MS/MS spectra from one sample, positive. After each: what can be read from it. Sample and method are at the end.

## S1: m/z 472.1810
129.8512(0.05), 129.8832(0.05), 129.8939(0.05), 143.0208(0.06), 193.9040(0.05), 193.9460(0.05),
193.9750(0.05), 194.0042(0.04), 194.0241(0.06), 194.0663(0.07) = C6H12NO6+, 194.1470(0.05), 296.1486(1.00) = C15H22NO5+ (loss of C6H8O6),
341.1881(0.17), 343.0807(0.05) = C18H15O7+ (loss of C3H15NO4), 466.9670(0.09)
Annotation: Best ion formula, uncertain: C21H30NO11+. Confidence 0.79. tR 2.7 min.

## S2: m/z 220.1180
72.0441(0.04) = C3H6NO+ (loss of C6H12O4), 90.0546(0.34) = C3H8NO2+ (loss of C6H10O3), 116.0339(0.05) = C4H6NO3+ (*C(=O)NCCC(=O)O), 174.1118(0.06) = C8H16NO3+ (loss of CH2O2), 184.0964(0.32) = C9H14NO3+ (loss of 2 H2O), 202.1069(1.00) = C9H16NO4+ (loss of H2O)
Annotation: Likely pantothenic acid, CC(C)(CO)C(O)C(=O)NCCC(=O)O (C9H17NO5, [M+H]+). Confidence 0.79. tR 2.6 min.
Possible structures for C9H17NO5 [M+H]+ (probability): pantothenic acid, CC(C)(CO)C(O)C(=O)NCCC(=O)O, p=0.79 | CC(C)(CO)C(O)C(=O)OCCC(N)=O, p=0.03 | other, p=0.18

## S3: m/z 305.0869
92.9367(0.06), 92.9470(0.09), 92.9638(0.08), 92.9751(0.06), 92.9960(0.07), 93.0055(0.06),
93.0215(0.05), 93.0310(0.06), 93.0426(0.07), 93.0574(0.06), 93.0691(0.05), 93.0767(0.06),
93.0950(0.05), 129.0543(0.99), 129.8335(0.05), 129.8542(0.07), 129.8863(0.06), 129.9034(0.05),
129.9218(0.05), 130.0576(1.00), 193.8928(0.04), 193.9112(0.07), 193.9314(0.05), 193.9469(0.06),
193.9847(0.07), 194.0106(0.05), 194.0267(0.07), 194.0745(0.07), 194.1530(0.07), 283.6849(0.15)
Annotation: Best ion formula, uncertain: C12H17O9+. This ion alone may not settle the call. Much of the strong signal is not assigned to this ion. tR 3.1 min.

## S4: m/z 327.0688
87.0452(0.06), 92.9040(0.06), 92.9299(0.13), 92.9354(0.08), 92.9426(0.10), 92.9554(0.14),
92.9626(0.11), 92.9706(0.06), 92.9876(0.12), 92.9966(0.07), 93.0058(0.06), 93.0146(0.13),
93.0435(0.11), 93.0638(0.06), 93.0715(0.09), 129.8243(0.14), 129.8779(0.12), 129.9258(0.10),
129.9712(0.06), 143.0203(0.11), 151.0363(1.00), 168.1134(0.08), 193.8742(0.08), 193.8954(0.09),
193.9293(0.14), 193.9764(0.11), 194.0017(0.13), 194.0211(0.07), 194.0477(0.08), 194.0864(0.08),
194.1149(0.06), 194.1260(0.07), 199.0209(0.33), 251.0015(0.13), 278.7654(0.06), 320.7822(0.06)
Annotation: Best ion formula, uncertain: C12H16NaO9+. This scan alone may not settle the call. tR 3.1 min.

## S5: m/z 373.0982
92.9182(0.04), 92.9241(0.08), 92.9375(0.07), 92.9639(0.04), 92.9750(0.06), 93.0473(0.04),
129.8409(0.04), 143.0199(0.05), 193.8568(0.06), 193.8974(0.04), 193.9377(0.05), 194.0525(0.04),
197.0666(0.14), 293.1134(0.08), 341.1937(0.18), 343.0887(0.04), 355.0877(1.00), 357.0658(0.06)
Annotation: Mass differences fit H2O to 355.0877, C6H8O6 to 197.0666. tR 3.0 min.

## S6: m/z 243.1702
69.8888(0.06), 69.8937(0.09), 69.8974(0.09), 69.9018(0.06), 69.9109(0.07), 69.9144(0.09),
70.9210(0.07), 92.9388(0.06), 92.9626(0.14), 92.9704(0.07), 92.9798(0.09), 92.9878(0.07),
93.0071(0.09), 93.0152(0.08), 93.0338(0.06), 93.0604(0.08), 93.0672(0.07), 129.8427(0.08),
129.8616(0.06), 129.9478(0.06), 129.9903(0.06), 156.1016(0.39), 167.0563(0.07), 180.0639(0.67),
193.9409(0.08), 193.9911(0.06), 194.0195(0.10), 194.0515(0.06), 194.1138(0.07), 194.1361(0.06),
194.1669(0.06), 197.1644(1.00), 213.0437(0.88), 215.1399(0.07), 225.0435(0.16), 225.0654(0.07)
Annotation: Best ion formula, uncertain: C12H23N2O3+. Much of the strong signal is not assigned to this ion. tR 2.2 min.

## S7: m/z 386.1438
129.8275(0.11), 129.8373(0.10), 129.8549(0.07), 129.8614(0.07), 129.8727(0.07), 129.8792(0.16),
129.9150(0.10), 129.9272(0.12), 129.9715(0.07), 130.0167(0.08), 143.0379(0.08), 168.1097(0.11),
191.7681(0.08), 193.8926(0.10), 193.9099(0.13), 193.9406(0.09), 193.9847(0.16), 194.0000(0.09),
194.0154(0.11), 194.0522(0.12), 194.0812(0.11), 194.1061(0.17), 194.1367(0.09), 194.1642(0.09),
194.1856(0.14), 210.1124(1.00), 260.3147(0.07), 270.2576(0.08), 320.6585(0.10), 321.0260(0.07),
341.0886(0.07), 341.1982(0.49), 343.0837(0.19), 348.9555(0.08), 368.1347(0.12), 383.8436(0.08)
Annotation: Best ion formula, uncertain: C17H24NO9+. Much of the strong signal is not assigned to this ion. tR 2.5 min.

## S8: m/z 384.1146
129.8459(0.14), 129.8607(0.06), 129.8767(0.13), 129.8887(0.12), 129.9201(0.08), 129.9626(0.08),
143.0239(0.11), 168.1142(0.09), 170.9658(0.06), 193.9438(0.11), 193.9686(0.08), 193.9844(0.09),
194.0024(0.12), 194.0252(0.16), 194.0812(0.11) = C10H12NO3+ (loss of C4H6N4O5), 194.1257(0.10), 194.1597(0.11), 194.1886(0.05),
194.2363(0.07), 202.8210(0.06), 236.9135(0.06), 252.0724(0.80) = C9H10N5O4+ (loss of C5H8O4), 253.0768(0.43) = C6H13N4O7+ (loss of C8H5NO), 254.0777(1.00),
282.7280(0.05), 320.6705(0.08), 320.7866(0.05), 320.8304(0.08), 341.0218(0.05), 341.1014(0.08),
341.2002(0.21), 341.2337(0.29), 343.0839(0.10), 343.7040(0.05), 348.9096(0.08), 352.9558(0.09)
Annotation: Tentatively S-N6-succinyladenosine, O=C(O)CC(Nc1ncnc2c1ncn2C1OC(CO)C(O)C1O)C(=O)O or a related isomer (C14H17N5O8, [M+H]+). Confidence 0.57. tR 2.8 min.
Possible structures for C14H17N5O8 [M+H]+ (probability): S-N6-succinyladenosine, O=C(O)CC(Nc1ncnc2c1ncn2C1OC(CO)C(O)C1O)C(=O)O, p=0.43 | other, p=0.57

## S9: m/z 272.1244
69.8809(0.06), 69.8916(0.08), 69.8976(0.04), 69.9077(0.08), 69.9188(0.05), 69.9240(0.07),
69.9285(0.05), 69.9328(0.06), 92.9689(0.07), 92.9742(0.07), 92.9840(0.06), 92.9970(0.08),
93.0048(0.10), 93.0279(0.05), 93.0391(0.05), 93.0482(0.04), 93.0576(0.06), 93.0854(0.05),
93.0989(0.05), 93.1244(0.05), 129.8421(0.06), 129.8843(0.08), 129.9165(0.05), 129.9268(0.05),
129.9388(0.05), 143.0127(0.09), 193.9561(0.05), 193.9745(0.06), 194.0131(0.10), 194.0684(0.08),
194.0894(0.06), 194.1294(0.08), 194.2089(0.07), 197.0918(0.60) = C9H13N2O3+ (loss of C2H5NO2), 226.1182(1.00) = C10H16N3O3+ (loss of CH2O2), 254.1136(0.87) = C11H16N3O4+ (loss of H2O)
Annotation: Best ion formula, uncertain: C11H18N3O5+. Confidence 0.57. tR 2.1 min.

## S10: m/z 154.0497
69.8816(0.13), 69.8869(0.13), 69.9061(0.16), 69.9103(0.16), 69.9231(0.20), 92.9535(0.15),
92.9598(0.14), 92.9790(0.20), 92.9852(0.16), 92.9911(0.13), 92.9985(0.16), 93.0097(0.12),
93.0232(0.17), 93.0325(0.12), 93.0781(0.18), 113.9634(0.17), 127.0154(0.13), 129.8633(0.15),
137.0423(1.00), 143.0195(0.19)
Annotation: Best ion formula, uncertain: C7H8NO3+. Much of the strong signal is not assigned to this ion. tR 2.3 min.

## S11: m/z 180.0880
69.8878(0.06), 69.8948(0.04), 69.9044(0.05), 92.9464(0.07), 92.9553(0.04), 92.9696(0.06),
92.9788(0.05), 92.9881(0.05), 93.0079(0.04) = C4HN2O+ (loss of C3H9N3), 105.0331(0.23), 110.0347(0.41) = C4H4N3O+ (loss of C3H6N2), 129.8464(0.04),
129.8627(0.06), 129.9059(0.05), 135.0300(0.41) = C5H3N4O+ (loss of C2H7N), 137.0819(1.00) = C6H9N4+ (loss of HNCO), 143.0196(0.05), 153.0402(0.04),
162.0553(0.06), 162.0771(0.26) = C7H8N5+ (loss of H2O), 165.0644(0.11) = C6H7N5O+•, 173.0533(0.07)
Annotation: Tentatively CN(C)c1nc2nc[nH]c2c(=O)[nH]1 (C7H9N5O, [M+H]+). Confidence 0.58. tR 2.8 min.
Possible structures for C7H9N5O [M+H]+ (probability): CN(C)c1nc2nc[nH]c2c(=O)[nH]1, p=0.58 | 6-(dimethylamino)-3,7-dihydropurin-2-one, CN(C)c1nc(=O)[nH]c2nc[nH]c12, p=0.04 | other, p=0.38

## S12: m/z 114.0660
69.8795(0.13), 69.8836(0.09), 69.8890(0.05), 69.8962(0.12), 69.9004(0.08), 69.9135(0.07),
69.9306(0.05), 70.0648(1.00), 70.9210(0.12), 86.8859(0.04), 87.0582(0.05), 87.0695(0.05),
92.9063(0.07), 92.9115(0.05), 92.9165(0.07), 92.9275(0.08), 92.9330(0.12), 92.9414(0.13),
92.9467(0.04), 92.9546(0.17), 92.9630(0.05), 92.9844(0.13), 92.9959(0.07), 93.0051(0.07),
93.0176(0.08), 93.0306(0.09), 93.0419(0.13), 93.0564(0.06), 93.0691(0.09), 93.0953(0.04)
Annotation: Likely formula C4H7N3O ([M+H]+, ion C4H8N3O+). Much of the strong signal is not assigned to this ion. tR 2.4 min.

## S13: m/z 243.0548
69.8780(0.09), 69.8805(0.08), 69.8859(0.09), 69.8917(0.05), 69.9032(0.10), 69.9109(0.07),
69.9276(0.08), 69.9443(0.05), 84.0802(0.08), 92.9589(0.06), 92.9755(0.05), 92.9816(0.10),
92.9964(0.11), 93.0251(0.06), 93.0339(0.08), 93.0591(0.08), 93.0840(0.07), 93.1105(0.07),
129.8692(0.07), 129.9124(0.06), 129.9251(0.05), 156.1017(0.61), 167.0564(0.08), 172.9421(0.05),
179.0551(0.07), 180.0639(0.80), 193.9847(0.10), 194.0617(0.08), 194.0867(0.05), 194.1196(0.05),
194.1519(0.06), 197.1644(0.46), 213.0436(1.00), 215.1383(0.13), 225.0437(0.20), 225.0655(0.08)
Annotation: Mass differences fit H2O to 225.0437, CH2O to 213.0436. tR 2.3 min.

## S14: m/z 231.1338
69.8797(0.04), 69.8974(0.06), 69.9070(0.04), 69.9161(0.05), 69.9236(0.04), 84.0806(0.04) = C5H10N+ (loss of C5H9NO4),
92.9634(0.04), 92.9718(0.07), 92.9761(0.05), 92.9913(0.05), 93.0143(0.04), 93.0192(0.04),
93.0435(0.04) = C5H5N2+ (loss of C5H14O4), 126.0910(0.42) = C7H12NO+ (loss of C3H7NO3), 129.8520(0.05), 151.0581(0.09), 185.1283(0.08) = C9H17N2O2+ (loss of CH2O2), 193.9543(0.04),
194.0316(0.05), 194.1164(0.05), 194.2064(0.04), 213.1230(1.00) = C10H17N2O3+ (loss of H2O)
Annotation: Likely formula C10H18N2O4 ([M+H]+, ion C10H19N2O4+). Confidence 0.78. tR 2.2 min.
Possible structures for C10H18N2O4 [M+H]+ (probability): CC(=O)NC1CN2CCC(O)C2C(O)C1O, p=0.19 | 2-amino-4-morpholin-4-yl-6,8-dioxabicyclo[3.2.1]octan-3-ol, NC1C2COC(O2)C(N2CCOCC2)C1O, p=0.07 | other, p=0.74

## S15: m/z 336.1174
92.9514(0.11), 92.9573(0.08), 92.9635(0.07), 92.9759(0.19), 92.9795(0.16), 92.9895(0.07),
92.9960(0.10), 93.0057(0.09), 93.0123(0.10), 93.0260(0.13), 93.0468(0.10), 93.0740(0.14),
93.0862(0.06), 93.0992(0.11), 129.8591(0.12), 129.8985(0.10), 129.9191(0.07), 129.9518(0.08),
129.9663(0.10), 129.9953(0.07), 130.0097(0.07), 143.0250(0.15), 156.9698(0.07), 193.9670(0.11),
194.0052(0.08), 194.0396(0.16) = C4H8N3O6+ (loss of C11H10), 194.0945(0.09), 194.1375(0.13), 194.1703(0.07), 194.1931(0.07),
194.2141(0.07), 194.2421(0.07), 290.1133(1.00) = C14H16N3O4+ (loss of CH2O2), 318.1073(0.46) = C15H16N3O5+ (loss of H2O), 320.7383(0.06), 320.8641(0.07)
Annotation: Best ion formula, uncertain: C15H18N3O6+. This scan alone may not settle the call. Confidence 0.66. tR 2.3 min.
Possible structures for C15H17N3O6 [M+H]+ (probability): COC1=C(C)C(=O)C2=C(C1=O)C(CC(=O)ON)C1(O)C3NC3CN21, p=0.08 | 2-[(6,7-dimethoxyquinazolin-4-yl)amino]pentanedioic acid, COc1cc2ncnc(NC(CCC(=O)O)C(=O)O)c2cc1OC, p=0.03 | other, p=0.89

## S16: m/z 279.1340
69.8807(0.04), 69.8873(0.07), 69.8982(0.04), 69.9045(0.06), 86.0599(0.05) = C4H8NO+ (loss of C10H11NO3), 92.9109(0.04),
92.9364(0.10), 92.9547(0.05), 92.9711(0.07), 92.9883(0.07), 93.0068(0.05), 93.0156(0.04),
93.0289(0.06), 93.0330(0.05) = C6H5O+ (loss of C8H14N2O3), 116.0702(0.17) = C5H10NO2+ (loss of C9H9NO2), 120.0805(0.15) = C8H10N+ (loss of C6H9NO4), 129.8411(0.06), 129.8753(0.07),
129.9088(0.06), 129.9534(0.05), 132.0652(1.00) = C5H10NO3+ (loss of C9H9NO), 136.0754(0.09) = C8H10NO+ (loss of C6H9NO3), 143.0142(0.05), 168.1152(0.05),
173.0501(0.07), 193.8770(0.06), 193.8929(0.05), 193.9279(0.05), 193.9514(0.06), 194.0102(0.09),
194.0497(0.05), 194.0794(0.05), 194.1325(0.05), 194.1564(0.06), 194.2354(0.04), 262.1059(0.14) = C14H16NO4+ (loss of NH3)
Annotation: Likely formula C14H18N2O4 ([M+H]+, ion C14H19N2O4+). Confidence 0.74. tR 2.9 min.
Possible structures for C14H18N2O4 [M+H]+ (probability): NC(Cc1ccccc1)C(=O)N1CC(O)CC1C(=O)O, p=0.38 | alpha-ribazole, Cc1cc2ncn(C3OC(CO)C(O)C3O)c2cc1C, p=0.04 | other, p=0.58

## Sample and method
Source: Homo sapiens
Mass spectrometer: LTQ Orbitrap
Time: 24 h
Method: positive ionization, DDA, LTQ Orbitrap
Material: urine
Treatment: bilberry (Vaccinium myrtillus) supplement
Dataset: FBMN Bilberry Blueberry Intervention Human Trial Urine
